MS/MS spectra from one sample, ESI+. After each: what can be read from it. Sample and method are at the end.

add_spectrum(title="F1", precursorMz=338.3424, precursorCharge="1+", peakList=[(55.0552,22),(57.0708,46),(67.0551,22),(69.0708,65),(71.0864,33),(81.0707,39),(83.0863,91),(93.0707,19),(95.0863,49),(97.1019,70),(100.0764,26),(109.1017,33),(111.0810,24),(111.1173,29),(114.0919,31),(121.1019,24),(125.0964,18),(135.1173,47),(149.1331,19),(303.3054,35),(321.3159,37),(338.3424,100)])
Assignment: Likely formula C22H43NO ([M+H]+, ion C22H44NO+). Likely class: Fatty Acyls. (p = 0.95). RT = 17.9 min.
Peaks: 338.3424 = C22H44NO+ precursor; 321.3159 = C22H41O+ loss of NH3; 303.3054 = C22H39+ loss of H2O + NH3; 149.1331 = C11H17+; 135.1173 = C10H15+; 125.0964 = C8H13O+; 121.1019 = C9H13+; 114.0919 = C6H12NO+; 111.1173 = C8H15+; 111.0810 = C7H11O+; 109.1017 = C8H13+; 100.0764 = C5H10NO+; 97.1019 = C7H13+; 95.0863 = C7H11+; 93.0707 = C7H9+; 83.0863 = C6H11+; 81.0707 = C6H9+; 71.0864 = C5H11+; 69.0708 = C5H9+; 67.0551 = C5H7+; 57.0708 = C4H9+; 55.0552 = C4H7+

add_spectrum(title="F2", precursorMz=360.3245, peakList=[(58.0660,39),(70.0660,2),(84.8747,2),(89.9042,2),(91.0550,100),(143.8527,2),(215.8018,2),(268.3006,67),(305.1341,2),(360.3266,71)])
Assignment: Tentatively the lipid FA 22:1 amide (C22H43NO, [M+Na]+). Another ion of the same compound would help confirm this. (p = 0.91). RT = 17.9 min.
Peaks: 360.3266 = C22H43NNaO+ precursor; 268.3006 = C18H38N+ loss of C4H5NaO; 91.0550 = C7H7+; 58.0660 = C3H8N+

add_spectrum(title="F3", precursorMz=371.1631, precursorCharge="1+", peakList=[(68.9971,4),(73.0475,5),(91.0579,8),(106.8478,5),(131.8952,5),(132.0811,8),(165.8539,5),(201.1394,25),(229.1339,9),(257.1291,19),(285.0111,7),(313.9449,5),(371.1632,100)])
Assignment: Likely siloxane background ion. A better scan would help confirm this. (p = 0.93). RT = 18.0 min

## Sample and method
Organism: Bacillus simplex
Mass spectrometer: Q Exactive
Preparation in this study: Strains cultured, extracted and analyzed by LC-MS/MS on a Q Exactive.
Strain: TAGEM15-70-B13
Title: Tiny Earth JGI strains Batch 1
